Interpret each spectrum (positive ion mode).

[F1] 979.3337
501.1573 <1.00>
502.1571 <0.20>
503.1423 <0.17>
319.1339 <0.15>
530.7687 <0.10>
664.1575 <0.10>
317.0772 <0.09>
401.1740 <0.09>
408.1771 <0.09>
497.2684 <0.09>
636.2607 <0.09>
533.2910 <0.09>
769.7910 <0.09>
195.1111 <0.08>
227.1095 <0.08> C8H19O7+
426.2022 <0.08>
468.1623 <0.08>
472.0895 <0.08>
Assignment: Ion formula probably C40H60NaO26+. This scan alone may not settle the call. Confidence 0.87. RT 2.3 min.
Possible structures for C20H30O13 [2M+Na]+ (probability): Kelampayoside A, COc1cc(OC2OC(COC3OCC(O)(CO)C3O)C(O)C(O)C2O)cc(OC)c1OC, p=15%; something else, p=85%

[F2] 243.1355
197.1288 <1.00> C10H17N2O2+ loss of CH2O2
132.1018 <0.84> C6H14NO2+
243.1345 <0.37> C11H19N2O4+ (precursor)
241.1381 <0.33>
133.1048 <0.12>
153.0876 <0.11> C4H13N2O4+ loss of C7H6
183.0965 <0.10>
225.1260 <0.10>
113.0729 <0.10>
198.1257 <0.10>
216.0128 <0.07>
199.0969 <0.07> C10H15O4+ loss of CH4N2
119.0864 <0.07> C9H11+
199.1390 <0.07>
149.9881 <0.06>
179.1073 <0.06>
119.0473 <0.06> C8H7O+
173.0424 <0.06>
Assignment: Likely formula C11H18N2O4 ([M+H]+, ion C11H19N2O4+). Confidence 0.82. RT 2.3 min.
Possible structures for C11H18N2O4 [M+H]+ (probability): Pyroglutamylleucine, CC(C)CC(NC(=O)C1CCC(=O)N1)C(=O)O, p=33%; PyroglutamylIsoleucine, CCC(C)C(NC(=O)C1CCC(=O)N1)C(=O)O, p=14%; 2-[(5-oxopyrrolidine-2-carbonyl)amino]hexanoic acid, CCCCC(NC(=O)C1CCC(=O)N1)C(=O)O, p=4%; something else, p=49%

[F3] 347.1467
185.0805 <1.00> C9H13O4+
211.0735 <0.60> C14H11O2+
125.0583 <0.49> C7H9O2+
253.0845 <0.43> C16H13O3+ loss of C3H10O3
311.1302 <0.40>
186.0810 <0.36>
229.1201 <0.27> C15H17O2+
139.0406 <0.25>
293.1169 <0.25> C19H17O3+ loss of 3 H2O
246.1404 <0.23>
178.1163 <0.23>
275.1067 <0.23> C19H15O2+ loss of H8O4
155.0336 <0.22> C7H7O4+
269.1178 <0.21> C17H17O3+ loss of C2H6O3
276.1118 <0.21>
251.1040 <0.20> C17H15O2+ loss of C2H8O4
187.1065 <0.19>
190.0743 <0.19>
Assignment: Ion formula probably C19H23O6+. This scan alone may not settle the call. Confidence 0.81. RT 2.3 min.

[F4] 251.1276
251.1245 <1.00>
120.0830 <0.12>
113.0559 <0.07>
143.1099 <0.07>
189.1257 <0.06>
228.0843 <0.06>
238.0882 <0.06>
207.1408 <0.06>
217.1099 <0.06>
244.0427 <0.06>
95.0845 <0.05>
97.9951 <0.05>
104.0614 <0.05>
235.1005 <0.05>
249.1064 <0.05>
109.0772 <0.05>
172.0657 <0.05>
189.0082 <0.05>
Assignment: Ion formula probably C12H20NaO4+. This scan alone may not settle the call. RT 2.3 min.

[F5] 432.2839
415.2529 <1.00> C18H39O10+ loss of NH3
133.0845 <0.24> C6H13O3+
432.2814 <0.22> C18H42NO10+ (precursor)
177.1102 <0.18> C8H17O4+
416.2560 <0.15>
221.1406 <0.11>
265.1625 <0.08>
327.2050 <0.08>
300.1225 <0.08>
371.2265 <0.08> C16H35O9+ loss of C2H7NO
213.1201 <0.07>
283.1762 <0.06>
417.2575 <0.06>
285.1488 <0.06>
146.0649 <0.05>
195.1151 <0.05> C15H15+
372.2552 <0.04>
131.0635 <0.04>
Assignment: [M+NH4]+ of C18H38O10; best candidate, uncertain: Nonaethylene glycol, OCCOCCOCCOCCOCCOCCOCCOCCOCCO. This scan alone may not settle the call. Confidence 0.56. RT 2.5 min.
Possible structures for C18H38O10 [M+NH4]+ (probability): Nonaethylene glycol, OCCOCCOCCOCCOCCOCCOCCOCCOCCO, p=56%; something else, p=44%

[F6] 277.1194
166.0861 <1.00> C9H12NO2+
120.0800 <0.86> C8H10N+
231.1138 <0.74> C13H15N2O2+ loss of CH2O2
277.1195 <0.46> C14H17N2O4+ (precursor)
232.1154 <0.19>
223.1341 <0.16>
103.0555 <0.14> C8H7+
233.0779 <0.14> C13H13O4+ loss of CH4N2
167.0880 <0.13>
121.0830 <0.10>
195.1097 <0.09> C10H15N2O2+ loss of C4H2O2
259.1064 <0.09> C14H15N2O3+ loss of H2O
97.0273 <0.09> C5H5O2+
93.1155 <0.08>
135.1169 <0.08> C10H15+
185.0956 <0.08> C13H13O+ loss of CH4N2O3
186.0931 <0.08>
216.1328 <0.08>
Assignment: Likely formula C14H16N2O4 ([M+H]+, ion C14H17N2O4+). Confidence 0.84. RT 2.5 min.

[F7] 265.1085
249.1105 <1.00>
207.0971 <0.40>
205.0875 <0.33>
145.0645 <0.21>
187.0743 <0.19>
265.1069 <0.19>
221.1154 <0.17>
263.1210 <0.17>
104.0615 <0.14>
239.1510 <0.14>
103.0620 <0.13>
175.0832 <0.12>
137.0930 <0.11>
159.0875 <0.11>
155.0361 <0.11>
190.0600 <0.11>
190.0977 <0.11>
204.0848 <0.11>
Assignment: Ion formula probably C14H17O5+. This scan alone may not settle the call. RT 2.6 min.

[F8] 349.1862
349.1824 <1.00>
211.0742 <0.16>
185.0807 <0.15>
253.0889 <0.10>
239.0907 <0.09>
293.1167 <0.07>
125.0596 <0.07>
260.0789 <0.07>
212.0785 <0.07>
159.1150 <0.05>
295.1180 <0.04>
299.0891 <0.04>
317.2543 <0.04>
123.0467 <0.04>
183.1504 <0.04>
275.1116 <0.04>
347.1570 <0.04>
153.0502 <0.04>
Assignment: Ion formula probably C14H30NaO8+. Another ion of the same compound would help confirm this. RT 2.3 min.

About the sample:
Organism or sample type: Homo sapiens
Mass spectrometer: maXis
Material: skin swab
Data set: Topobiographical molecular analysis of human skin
